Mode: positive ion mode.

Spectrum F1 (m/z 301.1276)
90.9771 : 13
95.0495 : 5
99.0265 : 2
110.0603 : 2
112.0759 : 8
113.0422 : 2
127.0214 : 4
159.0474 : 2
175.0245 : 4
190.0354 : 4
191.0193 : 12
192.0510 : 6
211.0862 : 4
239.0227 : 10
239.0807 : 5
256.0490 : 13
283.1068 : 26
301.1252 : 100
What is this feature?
By mass alone: 110.0603 C6H8NO+, 95.0495 C6H7O+. No formula scored well. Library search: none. Elutes at 3.2 min.

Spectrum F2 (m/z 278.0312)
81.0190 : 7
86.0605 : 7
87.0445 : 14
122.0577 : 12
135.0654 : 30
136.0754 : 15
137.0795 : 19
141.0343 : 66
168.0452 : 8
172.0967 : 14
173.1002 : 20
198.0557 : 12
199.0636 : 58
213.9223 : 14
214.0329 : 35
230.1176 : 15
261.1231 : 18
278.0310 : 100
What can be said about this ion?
No formula scored well. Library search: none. Elutes at 3.2 min.

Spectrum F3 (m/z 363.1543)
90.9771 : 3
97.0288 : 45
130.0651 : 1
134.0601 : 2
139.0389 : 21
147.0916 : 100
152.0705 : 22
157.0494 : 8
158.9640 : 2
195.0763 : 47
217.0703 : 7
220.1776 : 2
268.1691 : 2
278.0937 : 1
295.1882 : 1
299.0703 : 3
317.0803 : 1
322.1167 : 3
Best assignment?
By mass alone: 147.0916 C9H11N2+, 97.0288 C5H5O2+. Ranked ion formulas (unconfirmed): C18H23N2O6+ (score 0.44, explains 82%). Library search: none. Elutes at 3.7 min.

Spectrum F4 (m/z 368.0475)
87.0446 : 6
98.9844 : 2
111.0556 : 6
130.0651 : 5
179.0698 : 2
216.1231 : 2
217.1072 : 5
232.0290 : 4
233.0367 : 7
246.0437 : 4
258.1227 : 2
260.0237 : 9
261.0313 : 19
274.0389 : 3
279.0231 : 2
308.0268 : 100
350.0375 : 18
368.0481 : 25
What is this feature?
Neutral losses: H2O to 350.0375, C2H4O2 to 308.0268. By mass alone: 111.0556 C5H7N2O+, 87.0446 C4H7O2+. Ranked ion formulas (unconfirmed): C12H18NO8S2+ (score 0.14, explains 89%). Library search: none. Elutes at 3.6 min.

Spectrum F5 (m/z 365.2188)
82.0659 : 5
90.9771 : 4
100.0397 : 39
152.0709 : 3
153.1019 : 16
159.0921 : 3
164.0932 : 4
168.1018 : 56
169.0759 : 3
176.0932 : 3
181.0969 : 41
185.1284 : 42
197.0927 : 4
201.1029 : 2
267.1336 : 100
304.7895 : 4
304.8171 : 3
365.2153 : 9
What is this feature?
By mass alone: 100.0397 C4H6NO2+, 82.0659 C5H8N+. Ranked ion formulas (unconfirmed): C18H29N4O4+ (score 0.24, explains 83%). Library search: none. Elutes at 3.5 min.

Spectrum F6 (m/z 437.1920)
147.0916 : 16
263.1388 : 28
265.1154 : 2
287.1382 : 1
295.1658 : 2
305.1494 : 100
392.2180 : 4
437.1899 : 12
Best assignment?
Neutral losses: C5H8O4 to 305.1494. Ranked ion formulas (unconfirmed): C21H29N2O8+ (score 0.51, explains 92%). If right, neutral C21H28N2O8, [M+H]+. If C21H29N2O8+: fragment formulas: 305.1494 C16H21N2O4+, 263.1388 C14H19N2O3+, 147.0916 C9H11N2+. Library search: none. Elutes at 3.1 min.

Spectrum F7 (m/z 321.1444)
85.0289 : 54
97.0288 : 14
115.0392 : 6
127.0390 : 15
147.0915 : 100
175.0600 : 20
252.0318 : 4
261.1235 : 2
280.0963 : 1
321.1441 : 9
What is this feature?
Ion C16H21N2O5+, likely [M+H]+ of C16H20N2O5; structure open. Likely class: Nucleoside and nucleotide analogues. Elutes at 3.1 min.
Annotated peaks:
  85.0289: C4H5O2+
  97.0288: C5H5O2+
  115.0392: C5H7O3+
  127.0390: C6H7O3+
  147.0915: C9H11N2+
  175.0600: C7H11O5+
  321.1441: C16H21N2O5+ precursor
Chance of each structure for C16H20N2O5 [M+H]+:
  0.13 CC(=O)OC1C(O)C(CO)OC1n1cnc2cc(C)c(C)cc21 (in silico)
  0.87 none of these

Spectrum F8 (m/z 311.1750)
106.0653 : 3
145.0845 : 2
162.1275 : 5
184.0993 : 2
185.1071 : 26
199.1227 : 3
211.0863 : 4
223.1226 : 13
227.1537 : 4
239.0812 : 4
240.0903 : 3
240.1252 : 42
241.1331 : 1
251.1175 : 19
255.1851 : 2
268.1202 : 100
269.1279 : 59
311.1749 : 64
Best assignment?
Ion C19H23N2O2+, likely [M+H]+ of C19H22N2O2; structure open. Elutes at 3.7 min.
Annotated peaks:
  162.1275: C11H16N+
  185.1071: C12H13N2+
  223.1226: C15H15N2+ (loss of C4H8O2)
  227.1537: C15H19N2+ (loss of C4H4O2)
  239.0812: C14H11N2O2+ (loss of C5H12)
  240.1252: C15H16N2O+•
  251.1175: C16H15N2O+ (loss of C3H8O)
  268.1202: C16H16N2O2+•
  269.1279: C16H17N2O2+ (loss of C3H6)
  311.1749: C19H23N2O2+ precursor

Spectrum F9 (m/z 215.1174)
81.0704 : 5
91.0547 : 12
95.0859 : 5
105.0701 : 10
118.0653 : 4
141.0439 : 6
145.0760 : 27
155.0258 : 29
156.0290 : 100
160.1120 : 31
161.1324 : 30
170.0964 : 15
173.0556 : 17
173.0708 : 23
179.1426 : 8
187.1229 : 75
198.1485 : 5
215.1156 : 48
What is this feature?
Ion C13H15N2O+, likely [M+H]+ of C13H14N2O; structure open. Elutes at 3.7 min.
Annotated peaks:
  81.0704: C6H9+
  91.0547: C7H7+
  95.0859: C7H11+
  105.0701: C8H9+
  118.0653: C8H8N+ (loss of C5H7NO)
  145.0760: C9H9N2+ (loss of C4H6O)
  160.1120: C11H14N+ (loss of C2HNO)
  170.0964: C12H12N+ (loss of CH3NO)
  173.0708: C10H9N2O+ (loss of C3H6)
  187.1229: C12H15N2+ (loss of CO)
  215.1156: C13H15N2O+ precursor

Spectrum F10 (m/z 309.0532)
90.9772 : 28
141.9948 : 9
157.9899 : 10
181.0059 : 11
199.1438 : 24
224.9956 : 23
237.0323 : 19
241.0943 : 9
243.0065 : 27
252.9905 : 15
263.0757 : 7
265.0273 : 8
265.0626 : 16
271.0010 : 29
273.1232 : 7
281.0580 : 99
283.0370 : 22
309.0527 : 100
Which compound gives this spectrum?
Neutral losses: CO to 281.0580, CO2 to 265.0626, C4H8 to 252.9905. No formula scored well. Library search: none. Elutes at 3.2 min.

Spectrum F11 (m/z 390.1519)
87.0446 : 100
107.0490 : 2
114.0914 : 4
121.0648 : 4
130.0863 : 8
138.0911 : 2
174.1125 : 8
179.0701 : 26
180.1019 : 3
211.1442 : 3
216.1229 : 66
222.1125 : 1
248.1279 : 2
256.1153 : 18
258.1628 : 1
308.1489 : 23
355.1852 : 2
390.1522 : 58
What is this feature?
By mass alone: 87.0446 C4H7O2+. Ranked ion formulas (unconfirmed): C18H25NNaO7+ (score 0.13, explains 94%). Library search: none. Elutes at 3.3 min.

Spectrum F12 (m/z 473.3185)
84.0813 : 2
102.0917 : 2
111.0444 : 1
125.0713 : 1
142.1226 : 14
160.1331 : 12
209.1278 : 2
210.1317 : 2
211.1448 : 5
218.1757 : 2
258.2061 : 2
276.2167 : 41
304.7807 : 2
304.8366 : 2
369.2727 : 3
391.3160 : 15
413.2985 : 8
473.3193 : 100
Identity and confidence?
Neutral losses: C2H4O2 to 413.2985. By mass alone: 102.0917 C5H12NO+. No formula scored well. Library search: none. Elutes at 3.2 min.

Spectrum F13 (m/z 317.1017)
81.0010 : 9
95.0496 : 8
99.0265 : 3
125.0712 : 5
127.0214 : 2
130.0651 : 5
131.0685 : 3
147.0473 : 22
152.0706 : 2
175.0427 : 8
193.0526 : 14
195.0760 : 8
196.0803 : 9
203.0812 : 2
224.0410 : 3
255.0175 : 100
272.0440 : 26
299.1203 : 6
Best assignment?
Neutral losses: C2H7N to 272.0440. By mass alone: 130.0651 C9H8N+, 95.0496 C6H7O+. No formula scored well. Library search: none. Elutes at 3.6 min.

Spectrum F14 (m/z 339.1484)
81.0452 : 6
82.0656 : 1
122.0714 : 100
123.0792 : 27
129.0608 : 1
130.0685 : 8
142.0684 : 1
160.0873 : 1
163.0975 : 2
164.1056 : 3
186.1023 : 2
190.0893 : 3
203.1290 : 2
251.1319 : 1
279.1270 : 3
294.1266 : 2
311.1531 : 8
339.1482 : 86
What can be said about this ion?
Ion formula probably C15H23N4O3S+. Elutes at 3.1 min.
Annotated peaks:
  81.0452: C4H5N2+
  122.0714: C6H8N3+
  123.0792: C6H9N3+•
  130.0685: C6H12NS+
  311.1531: C14H23N4O2S+ (loss of CO)
  339.1482: C15H23N4O3S+ precursor

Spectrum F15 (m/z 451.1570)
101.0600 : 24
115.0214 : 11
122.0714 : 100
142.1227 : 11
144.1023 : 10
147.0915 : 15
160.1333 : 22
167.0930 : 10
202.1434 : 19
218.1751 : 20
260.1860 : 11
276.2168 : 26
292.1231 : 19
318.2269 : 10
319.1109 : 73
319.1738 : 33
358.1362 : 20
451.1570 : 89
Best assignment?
By mass alone: 147.0915 C9H11N2+, 144.1023 C7H14NO2+, 101.0600 C5H9O2+. No formula scored well. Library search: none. Elutes at 3.0 min.

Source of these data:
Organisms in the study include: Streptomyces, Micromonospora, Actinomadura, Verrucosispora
Mass spectrometer: Q Exactive
Method: Q Exactive, C18, positive mode
Time: 7 days
Medium: medium A1
Strain: PTE-023
Material: bacterial culture crude extract
Extract: ethyl acetate
Data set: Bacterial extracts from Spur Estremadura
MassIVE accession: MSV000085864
